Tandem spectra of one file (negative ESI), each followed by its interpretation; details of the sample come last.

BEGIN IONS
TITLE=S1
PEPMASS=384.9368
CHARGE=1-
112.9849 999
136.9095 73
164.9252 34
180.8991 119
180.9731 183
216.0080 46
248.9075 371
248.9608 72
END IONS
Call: Likely inorganic or metal-containing ion. Confidence 0.80. Observed at 227 s. Energy setting: 25.

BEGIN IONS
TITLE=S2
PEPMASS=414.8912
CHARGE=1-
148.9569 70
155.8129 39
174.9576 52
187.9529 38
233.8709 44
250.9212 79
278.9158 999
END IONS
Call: Likely inorganic or metal-containing ion. Confidence 0.80. Observed at 226 s. Energy setting: 25.

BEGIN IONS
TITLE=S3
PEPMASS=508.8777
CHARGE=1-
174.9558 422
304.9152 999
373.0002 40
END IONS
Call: Likely inorganic or metal-containing ion. Confidence 0.80. Observed at 231 s. Energy setting: 25.

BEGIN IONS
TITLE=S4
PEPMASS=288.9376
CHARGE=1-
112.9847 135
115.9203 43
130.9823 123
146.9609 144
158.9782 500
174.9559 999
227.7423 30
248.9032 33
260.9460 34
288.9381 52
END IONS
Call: Likely inorganic or metal-containing ion. Confidence 0.80. Observed at 226 s. Energy setting: 25.

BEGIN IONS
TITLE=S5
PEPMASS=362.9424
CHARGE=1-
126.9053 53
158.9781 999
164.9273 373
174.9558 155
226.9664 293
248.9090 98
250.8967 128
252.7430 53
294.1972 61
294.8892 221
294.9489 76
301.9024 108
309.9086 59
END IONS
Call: Likely inorganic or metal-containing ion. Confidence 0.80. The spectrum may be mixed. Observed at 228 s. Energy setting: 25.

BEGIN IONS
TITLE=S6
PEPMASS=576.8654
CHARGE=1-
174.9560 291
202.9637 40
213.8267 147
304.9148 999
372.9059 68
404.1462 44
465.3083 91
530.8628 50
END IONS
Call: Likely inorganic or metal-containing ion. Confidence 0.80. Observed at 225 s. Energy setting: 25.

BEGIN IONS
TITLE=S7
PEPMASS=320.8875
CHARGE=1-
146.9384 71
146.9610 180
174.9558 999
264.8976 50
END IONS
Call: Likely inorganic or metal-containing ion. Confidence 0.80. Observed at 227 s. Energy setting: 25.

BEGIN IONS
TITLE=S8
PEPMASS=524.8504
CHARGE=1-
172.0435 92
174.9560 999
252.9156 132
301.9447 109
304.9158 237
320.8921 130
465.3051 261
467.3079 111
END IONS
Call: Likely inorganic or metal-containing ion. Confidence 0.80. Observed at 230 s. Energy setting: 25.

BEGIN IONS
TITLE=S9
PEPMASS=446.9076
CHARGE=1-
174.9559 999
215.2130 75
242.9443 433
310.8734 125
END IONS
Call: Likely inorganic or metal-containing ion. Confidence 0.80. Observed at 227 s. Energy setting: 25.

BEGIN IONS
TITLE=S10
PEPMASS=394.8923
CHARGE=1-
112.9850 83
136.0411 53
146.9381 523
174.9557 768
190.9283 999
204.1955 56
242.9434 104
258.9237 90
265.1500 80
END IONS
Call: Likely inorganic or metal-containing ion. Confidence 0.80. Observed at 226 s. Energy setting: 25.

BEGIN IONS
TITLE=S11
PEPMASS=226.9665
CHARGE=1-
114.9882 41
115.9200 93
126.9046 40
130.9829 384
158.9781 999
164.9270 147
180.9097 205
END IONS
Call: Likely inorganic or metal-containing ion. Confidence 0.80. Observed at 227 s. Energy setting: 25.

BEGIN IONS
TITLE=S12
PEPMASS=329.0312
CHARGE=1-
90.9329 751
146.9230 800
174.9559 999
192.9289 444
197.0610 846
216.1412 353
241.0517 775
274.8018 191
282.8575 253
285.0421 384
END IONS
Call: C16H9O8-; most likely C16H10O8 as [M-H]-. No structure assigned. Much of the strong signal is not assigned to this ion. Observed at 229 s. Energy setting: 25.

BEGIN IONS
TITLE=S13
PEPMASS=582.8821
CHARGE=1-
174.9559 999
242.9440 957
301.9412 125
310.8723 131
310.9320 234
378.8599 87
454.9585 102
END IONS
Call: Likely inorganic or metal-containing ion. Confidence 0.80. Observed at 230 s. Energy setting: 25.

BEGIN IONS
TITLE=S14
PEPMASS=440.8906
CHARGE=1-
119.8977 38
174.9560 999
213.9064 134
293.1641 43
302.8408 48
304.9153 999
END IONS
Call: Likely inorganic or metal-containing ion. This scan alone may not settle the call. Confidence 0.78. Observed at 225 s. Energy setting: 25.

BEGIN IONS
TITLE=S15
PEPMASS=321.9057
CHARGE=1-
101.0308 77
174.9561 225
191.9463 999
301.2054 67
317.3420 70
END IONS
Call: Likely inorganic or metal-containing ion. Confidence 0.65. Observed at 229 s. Energy setting: 25.

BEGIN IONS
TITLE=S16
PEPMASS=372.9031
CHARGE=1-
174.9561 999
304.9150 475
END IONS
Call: Likely inorganic or metal-containing ion. Confidence 0.80. Observed at 230 s. Energy setting: 25.

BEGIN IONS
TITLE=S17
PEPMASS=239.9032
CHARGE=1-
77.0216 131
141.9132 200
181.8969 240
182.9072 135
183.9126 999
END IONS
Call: Likely inorganic or metal-containing ion. Confidence 0.80. Observed at 228 s. Energy setting: 25.

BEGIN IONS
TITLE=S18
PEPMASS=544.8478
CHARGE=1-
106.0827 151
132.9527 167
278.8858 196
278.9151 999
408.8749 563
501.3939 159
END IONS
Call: Likely inorganic or metal-containing ion. Confidence 0.65. Observed at 228 s. Energy setting: 25.

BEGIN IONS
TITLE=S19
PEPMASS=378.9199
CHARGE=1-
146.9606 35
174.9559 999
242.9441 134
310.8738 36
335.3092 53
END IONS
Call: Likely inorganic or metal-containing ion. Confidence 0.80. Observed at 230 s. Energy setting: 25.

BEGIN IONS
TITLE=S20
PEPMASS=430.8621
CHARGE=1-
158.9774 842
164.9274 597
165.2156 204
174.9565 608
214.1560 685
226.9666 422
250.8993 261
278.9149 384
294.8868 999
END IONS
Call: Likely inorganic or metal-containing ion. Confidence 0.80. Observed at 225 s. Energy setting: 25.

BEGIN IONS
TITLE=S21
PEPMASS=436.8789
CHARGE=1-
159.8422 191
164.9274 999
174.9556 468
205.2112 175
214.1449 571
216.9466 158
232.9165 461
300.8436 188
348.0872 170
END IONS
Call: Likely inorganic or metal-containing ion. Confidence 0.80. Observed at 230 s. Energy setting: 25.

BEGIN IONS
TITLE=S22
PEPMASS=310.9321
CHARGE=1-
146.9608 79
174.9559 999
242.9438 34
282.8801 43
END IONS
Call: Likely inorganic or metal-containing ion. Confidence 0.80. Observed at 228 s. Energy setting: 25.

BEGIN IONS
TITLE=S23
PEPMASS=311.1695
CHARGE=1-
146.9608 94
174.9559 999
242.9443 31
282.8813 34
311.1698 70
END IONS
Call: Best ion formula, uncertain: C17H27O3S-. The call may need more than this one scan. Much of the strong signal is not assigned to this ion. The spectrum may be mixed. Observed at 229 s. Energy setting: 25.

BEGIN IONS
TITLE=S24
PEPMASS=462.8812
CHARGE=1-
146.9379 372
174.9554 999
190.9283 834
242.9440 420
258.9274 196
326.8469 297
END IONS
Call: Likely inorganic or metal-containing ion. Confidence 0.80. Observed at 227 s. Energy setting: 25.

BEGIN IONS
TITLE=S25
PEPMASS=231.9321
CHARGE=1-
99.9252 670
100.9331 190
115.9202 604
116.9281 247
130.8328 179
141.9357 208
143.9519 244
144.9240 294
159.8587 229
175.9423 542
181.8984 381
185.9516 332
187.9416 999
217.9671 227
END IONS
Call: Likely inorganic or metal-containing ion. Confidence 0.80. Observed at 227 s. Energy setting: 25.

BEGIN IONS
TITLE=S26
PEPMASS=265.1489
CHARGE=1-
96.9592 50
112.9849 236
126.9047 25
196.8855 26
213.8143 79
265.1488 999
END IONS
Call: Best ion formula, uncertain: C12H25O4S-. This scan alone may not settle the call. Observed at 231 s. Energy setting: 25.

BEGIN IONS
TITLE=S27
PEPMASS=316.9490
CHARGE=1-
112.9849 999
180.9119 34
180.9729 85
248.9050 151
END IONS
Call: Likely inorganic or metal-containing ion. Confidence 0.80. Observed at 230 s. Energy setting: 25.

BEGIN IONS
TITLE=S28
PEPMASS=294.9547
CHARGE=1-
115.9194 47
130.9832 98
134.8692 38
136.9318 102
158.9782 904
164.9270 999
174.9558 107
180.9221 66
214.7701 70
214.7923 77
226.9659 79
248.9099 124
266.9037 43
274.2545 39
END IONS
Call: Likely inorganic or metal-containing ion. Confidence 0.80. Observed at 225 s. Energy setting: 25.

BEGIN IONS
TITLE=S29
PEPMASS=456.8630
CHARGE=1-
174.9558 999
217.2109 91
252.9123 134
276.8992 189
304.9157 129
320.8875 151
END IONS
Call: Likely inorganic or metal-containing ion. Confidence 0.80. Observed at 227 s. Energy setting: 25.

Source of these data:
Sample origin: Homo sapiens
Instrument: ABI Sciex 6600 TripleTOF
Strain: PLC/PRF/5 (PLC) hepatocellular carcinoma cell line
Genotype: circLARP2 knockout
Material: Cultured cells
This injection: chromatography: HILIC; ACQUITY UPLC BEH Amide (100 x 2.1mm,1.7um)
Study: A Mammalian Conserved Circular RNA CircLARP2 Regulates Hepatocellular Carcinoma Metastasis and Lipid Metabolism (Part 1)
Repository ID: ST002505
